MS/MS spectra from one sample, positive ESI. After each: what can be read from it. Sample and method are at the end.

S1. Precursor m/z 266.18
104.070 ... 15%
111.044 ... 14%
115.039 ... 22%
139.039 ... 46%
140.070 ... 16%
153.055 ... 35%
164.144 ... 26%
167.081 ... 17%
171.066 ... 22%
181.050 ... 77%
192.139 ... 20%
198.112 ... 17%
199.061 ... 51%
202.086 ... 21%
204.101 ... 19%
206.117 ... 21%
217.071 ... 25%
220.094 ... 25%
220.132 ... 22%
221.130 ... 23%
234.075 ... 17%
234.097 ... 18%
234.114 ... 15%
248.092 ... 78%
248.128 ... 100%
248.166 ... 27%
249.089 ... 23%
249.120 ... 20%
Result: By mass alone: 104.070 C4H10NO2+. RT = 2.5 min

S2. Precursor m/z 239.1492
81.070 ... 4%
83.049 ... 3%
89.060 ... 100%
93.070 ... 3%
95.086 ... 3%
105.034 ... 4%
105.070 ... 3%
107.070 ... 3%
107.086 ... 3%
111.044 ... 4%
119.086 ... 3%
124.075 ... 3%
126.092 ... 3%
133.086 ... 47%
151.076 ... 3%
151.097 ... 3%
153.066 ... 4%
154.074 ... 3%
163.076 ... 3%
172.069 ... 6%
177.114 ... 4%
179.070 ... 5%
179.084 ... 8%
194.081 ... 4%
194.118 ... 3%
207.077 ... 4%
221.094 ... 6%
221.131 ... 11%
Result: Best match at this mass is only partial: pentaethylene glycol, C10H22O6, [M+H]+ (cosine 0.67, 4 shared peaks). By mass alone: 133.086 C6H13O3+, 89.060 C4H9O2+. RT = 2.5 min

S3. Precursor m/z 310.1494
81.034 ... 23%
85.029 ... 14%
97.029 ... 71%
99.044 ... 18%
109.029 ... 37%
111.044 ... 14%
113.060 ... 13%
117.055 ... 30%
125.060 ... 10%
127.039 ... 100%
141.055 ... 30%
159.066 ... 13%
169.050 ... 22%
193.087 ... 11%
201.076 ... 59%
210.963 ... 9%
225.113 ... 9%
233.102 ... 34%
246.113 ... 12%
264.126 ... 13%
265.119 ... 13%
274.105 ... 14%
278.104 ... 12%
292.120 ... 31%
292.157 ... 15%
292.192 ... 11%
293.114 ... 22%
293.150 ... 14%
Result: By mass alone: 159.066 C7H11O4+, 141.055 C7H9O3+, 127.039 C6H7O3+, 117.055 C5H9O3+, 113.060 C6H9O2+, 109.029 C6H5O2+, 99.044 C5H7O2+, 97.029 C5H5O2+, 85.029 C4H5O2+, 81.034 C5H5O+. RT = 2.5 min

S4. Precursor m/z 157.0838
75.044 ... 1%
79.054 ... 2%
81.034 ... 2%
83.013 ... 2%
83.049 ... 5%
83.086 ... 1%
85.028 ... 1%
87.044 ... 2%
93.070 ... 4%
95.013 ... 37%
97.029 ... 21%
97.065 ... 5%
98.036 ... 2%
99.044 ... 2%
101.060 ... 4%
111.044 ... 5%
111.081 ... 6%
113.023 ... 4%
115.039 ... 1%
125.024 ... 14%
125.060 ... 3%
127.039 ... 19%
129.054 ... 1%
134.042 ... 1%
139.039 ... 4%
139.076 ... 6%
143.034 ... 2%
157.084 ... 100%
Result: By mass alone: 111.044 C6H7O2+, 101.060 C5H9O2+, 97.029 C5H5O2+, 87.044 C4H7O2+, 83.049 C5H7O+, 81.034 C5H5O+. RT = 2.5 min

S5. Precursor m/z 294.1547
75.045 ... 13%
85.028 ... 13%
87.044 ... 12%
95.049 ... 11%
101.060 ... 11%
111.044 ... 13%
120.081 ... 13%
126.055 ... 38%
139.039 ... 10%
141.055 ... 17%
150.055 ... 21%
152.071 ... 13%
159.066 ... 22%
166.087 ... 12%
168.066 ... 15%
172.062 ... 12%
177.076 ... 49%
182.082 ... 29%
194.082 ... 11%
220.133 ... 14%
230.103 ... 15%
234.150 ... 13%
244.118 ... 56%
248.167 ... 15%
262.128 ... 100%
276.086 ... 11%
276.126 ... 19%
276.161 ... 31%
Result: By mass alone: 166.087 C9H12NO2+, 120.081 C8H10N+, 101.060 C5H9O2+, 87.044 C4H7O2+, 85.028 C4H5O2+, 75.045 C3H7O2+. RT = 2.6 min

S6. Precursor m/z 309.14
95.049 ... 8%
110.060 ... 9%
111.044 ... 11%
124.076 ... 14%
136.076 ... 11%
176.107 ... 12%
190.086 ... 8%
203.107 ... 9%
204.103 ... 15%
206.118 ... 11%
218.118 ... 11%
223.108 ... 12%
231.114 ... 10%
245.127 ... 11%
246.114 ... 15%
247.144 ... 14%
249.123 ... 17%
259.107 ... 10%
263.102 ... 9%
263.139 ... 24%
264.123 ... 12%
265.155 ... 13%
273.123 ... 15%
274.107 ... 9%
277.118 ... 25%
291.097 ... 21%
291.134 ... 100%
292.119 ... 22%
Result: Reads as metal adduct ion. (p = 0.69). RT = 2.6 min

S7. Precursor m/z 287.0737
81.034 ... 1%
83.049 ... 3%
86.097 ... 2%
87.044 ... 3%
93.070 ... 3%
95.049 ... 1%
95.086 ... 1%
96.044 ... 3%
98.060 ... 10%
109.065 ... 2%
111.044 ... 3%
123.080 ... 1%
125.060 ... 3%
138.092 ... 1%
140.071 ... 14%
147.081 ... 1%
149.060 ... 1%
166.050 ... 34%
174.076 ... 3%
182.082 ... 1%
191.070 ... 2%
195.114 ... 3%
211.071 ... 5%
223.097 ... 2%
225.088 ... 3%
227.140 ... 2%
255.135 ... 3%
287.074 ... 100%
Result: By mass alone: 140.071 C7H10NO2+, 125.060 C7H9O2+, 111.044 C6H7O2+, 109.065 C7H9O+, 98.060 C5H8NO+, 96.044 C5H6NO+, 93.070 C7H9+, 87.044 C4H7O2+, 86.097 C5H12N+, 83.049 C5H7O+. RT = 2.7 min

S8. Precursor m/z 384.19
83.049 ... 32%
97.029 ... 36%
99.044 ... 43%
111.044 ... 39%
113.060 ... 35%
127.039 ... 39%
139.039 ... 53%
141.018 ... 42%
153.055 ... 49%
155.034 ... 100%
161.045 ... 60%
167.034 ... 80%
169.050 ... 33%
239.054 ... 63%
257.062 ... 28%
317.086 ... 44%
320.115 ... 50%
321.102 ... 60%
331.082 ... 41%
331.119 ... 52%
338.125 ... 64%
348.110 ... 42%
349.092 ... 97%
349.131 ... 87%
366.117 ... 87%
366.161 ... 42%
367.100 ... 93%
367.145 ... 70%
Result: By mass alone: 155.034 C7H7O4+, 153.055 C8H9O3+, 139.039 C7H7O3+, 113.060 C6H9O2+, 99.044 C5H7O2+, 97.029 C5H5O2+. RT = 2.7 min

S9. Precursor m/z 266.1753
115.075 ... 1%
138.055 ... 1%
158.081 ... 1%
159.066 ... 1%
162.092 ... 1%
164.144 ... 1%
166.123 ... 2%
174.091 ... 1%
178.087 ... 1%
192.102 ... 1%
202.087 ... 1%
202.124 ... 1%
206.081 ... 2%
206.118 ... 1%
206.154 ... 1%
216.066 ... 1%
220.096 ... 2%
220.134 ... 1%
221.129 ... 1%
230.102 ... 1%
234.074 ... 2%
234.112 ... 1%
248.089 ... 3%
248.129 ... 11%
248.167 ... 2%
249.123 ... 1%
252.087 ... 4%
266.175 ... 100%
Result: By mass alone: 166.123 C10H16NO+, 164.144 C11H18N+, 158.081 C7H12NO3+, 138.055 C7H8NO2+, 115.075 C6H11O2+. RT = 2.7 min

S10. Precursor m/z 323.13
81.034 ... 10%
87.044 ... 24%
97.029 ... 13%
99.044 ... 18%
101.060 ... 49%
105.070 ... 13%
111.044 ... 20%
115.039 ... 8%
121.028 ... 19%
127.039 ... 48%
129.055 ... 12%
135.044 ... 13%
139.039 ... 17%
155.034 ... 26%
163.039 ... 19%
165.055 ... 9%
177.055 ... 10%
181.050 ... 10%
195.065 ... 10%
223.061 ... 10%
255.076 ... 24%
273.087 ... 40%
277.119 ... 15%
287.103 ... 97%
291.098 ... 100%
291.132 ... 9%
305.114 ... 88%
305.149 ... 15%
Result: By mass alone: 155.034 C7H7O4+, 139.039 C7H7O3+, 129.055 C6H9O3+, 127.039 C6H7O3+, 115.039 C5H7O3+, 111.044 C6H7O2+, 105.070 C8H9+, 101.060 C5H9O2+, 99.044 C5H7O2+, 97.029 C5H5O2+, 87.044 C4H7O2+, 81.034 C5H5O+. RT = 2.7 min

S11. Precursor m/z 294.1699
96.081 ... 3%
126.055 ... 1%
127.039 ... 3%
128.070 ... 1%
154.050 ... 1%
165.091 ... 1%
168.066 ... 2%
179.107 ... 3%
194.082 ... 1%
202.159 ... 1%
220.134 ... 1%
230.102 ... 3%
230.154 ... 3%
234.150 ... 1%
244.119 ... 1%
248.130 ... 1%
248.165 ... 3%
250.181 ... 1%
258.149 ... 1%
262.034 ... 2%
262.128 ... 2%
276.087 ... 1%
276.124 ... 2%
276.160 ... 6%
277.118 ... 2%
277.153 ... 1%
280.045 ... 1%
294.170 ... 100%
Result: By mass alone: 168.066 C8H10NO3+, 154.050 C7H8NO3+, 127.039 C6H7O3+, 126.055 C6H8NO2+, 96.081 C6H10N+. RT = 2.7 min

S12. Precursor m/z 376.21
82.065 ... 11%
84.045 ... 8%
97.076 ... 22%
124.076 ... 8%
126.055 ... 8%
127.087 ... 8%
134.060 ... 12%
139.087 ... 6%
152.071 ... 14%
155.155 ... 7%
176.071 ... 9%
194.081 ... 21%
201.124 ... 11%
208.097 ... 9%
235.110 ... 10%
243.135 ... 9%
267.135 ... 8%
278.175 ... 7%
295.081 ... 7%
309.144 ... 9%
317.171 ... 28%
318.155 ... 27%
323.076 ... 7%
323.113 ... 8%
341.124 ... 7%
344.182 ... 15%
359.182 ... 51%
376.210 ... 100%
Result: By mass alone: 155.155 C9H19N2+, 152.071 C8H10NO2+, 139.087 C7H11N2O+, 127.087 C6H11N2O+, 126.055 C6H8NO2+, 124.076 C7H10NO+, 97.076 C5H9N2+, 84.045 C4H6NO+, 82.065 C5H8N+. RT = 2.8 min

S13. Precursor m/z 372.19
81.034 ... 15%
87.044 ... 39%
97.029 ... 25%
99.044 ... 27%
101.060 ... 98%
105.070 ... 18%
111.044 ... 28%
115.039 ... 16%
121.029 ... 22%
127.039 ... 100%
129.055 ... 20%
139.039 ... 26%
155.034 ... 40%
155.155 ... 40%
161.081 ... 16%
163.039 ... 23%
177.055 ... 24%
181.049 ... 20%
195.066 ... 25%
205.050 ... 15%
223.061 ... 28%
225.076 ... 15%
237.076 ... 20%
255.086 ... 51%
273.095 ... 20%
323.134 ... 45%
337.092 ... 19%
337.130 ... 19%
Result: By mass alone: 155.155 C9H19N2+, 139.039 C7H7O3+, 129.055 C6H9O3+, 127.039 C6H7O3+, 115.039 C5H7O3+, 111.044 C6H7O2+, 105.070 C8H9+, 101.060 C5H9O2+, 99.044 C5H7O2+, 97.029 C5H5O2+, 87.044 C4H7O2+, 81.034 C5H5O+. RT = 2.8 min

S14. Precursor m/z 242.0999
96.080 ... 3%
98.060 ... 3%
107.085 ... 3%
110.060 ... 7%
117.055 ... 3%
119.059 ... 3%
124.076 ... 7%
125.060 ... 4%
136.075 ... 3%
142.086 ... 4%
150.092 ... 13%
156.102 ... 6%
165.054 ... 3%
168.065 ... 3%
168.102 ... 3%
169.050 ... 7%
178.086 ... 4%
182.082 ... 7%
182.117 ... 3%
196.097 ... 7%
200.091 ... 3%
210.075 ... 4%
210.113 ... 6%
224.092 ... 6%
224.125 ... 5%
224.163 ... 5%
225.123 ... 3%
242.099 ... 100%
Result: By mass alone: 156.102 C8H14NO2+, 117.055 C5H9O3+, 96.080 C6H10N+. RT = 2.8 min

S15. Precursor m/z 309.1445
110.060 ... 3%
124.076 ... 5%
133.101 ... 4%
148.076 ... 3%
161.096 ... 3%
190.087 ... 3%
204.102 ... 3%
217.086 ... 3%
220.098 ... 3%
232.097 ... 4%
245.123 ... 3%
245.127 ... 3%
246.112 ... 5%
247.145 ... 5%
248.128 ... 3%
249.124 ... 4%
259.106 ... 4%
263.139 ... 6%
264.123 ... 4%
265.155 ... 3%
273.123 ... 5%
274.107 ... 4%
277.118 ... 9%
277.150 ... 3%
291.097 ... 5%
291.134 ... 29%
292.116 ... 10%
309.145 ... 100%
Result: By mass alone: 133.101 C10H13+, 110.060 C6H8NO+. RT = 2.8 min

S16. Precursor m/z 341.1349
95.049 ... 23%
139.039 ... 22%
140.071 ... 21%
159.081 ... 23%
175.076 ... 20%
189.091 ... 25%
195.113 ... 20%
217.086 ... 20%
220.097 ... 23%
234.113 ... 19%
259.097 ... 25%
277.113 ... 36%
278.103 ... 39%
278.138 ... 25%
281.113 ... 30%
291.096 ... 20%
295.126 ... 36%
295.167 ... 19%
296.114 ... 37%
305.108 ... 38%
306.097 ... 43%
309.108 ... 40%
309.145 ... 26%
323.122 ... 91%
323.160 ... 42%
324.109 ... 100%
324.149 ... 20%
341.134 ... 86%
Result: By mass alone: 140.071 C7H10NO2+, 139.039 C7H7O3+. RT = 2.8 min

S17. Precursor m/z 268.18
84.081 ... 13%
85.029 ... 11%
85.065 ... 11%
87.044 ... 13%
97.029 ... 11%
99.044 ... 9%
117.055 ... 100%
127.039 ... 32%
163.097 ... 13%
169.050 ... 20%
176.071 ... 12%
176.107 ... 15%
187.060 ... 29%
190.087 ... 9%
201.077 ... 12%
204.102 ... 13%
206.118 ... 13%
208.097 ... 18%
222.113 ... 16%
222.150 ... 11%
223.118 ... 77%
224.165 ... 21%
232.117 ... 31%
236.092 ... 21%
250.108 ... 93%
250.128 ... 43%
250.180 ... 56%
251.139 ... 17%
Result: By mass alone: 84.081 C5H10N+. RT = 2.8 min

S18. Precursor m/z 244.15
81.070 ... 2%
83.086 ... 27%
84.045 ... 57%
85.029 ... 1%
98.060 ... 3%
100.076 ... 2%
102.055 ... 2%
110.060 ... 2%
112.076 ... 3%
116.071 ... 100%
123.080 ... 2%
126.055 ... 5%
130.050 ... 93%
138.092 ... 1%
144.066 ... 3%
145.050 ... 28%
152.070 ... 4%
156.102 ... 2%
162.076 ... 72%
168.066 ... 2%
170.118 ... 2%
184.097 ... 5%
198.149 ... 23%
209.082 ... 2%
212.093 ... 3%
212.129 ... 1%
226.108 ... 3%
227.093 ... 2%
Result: By mass alone: 84.045 C4H6NO+, 83.086 C6H11+. RT = 2.8 min

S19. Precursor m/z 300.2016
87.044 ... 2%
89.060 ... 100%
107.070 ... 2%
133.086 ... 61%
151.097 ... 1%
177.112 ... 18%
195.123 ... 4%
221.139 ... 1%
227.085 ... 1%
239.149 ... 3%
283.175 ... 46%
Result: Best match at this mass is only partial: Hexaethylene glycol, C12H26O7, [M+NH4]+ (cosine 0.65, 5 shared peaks). By mass alone: 89.060 C4H9O2+. RT = 2.8 min

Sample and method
Species named by the depositors: Coral reef
Run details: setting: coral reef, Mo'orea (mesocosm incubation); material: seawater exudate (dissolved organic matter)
Data set: IIN - Coral Reef Metabolites Moorea
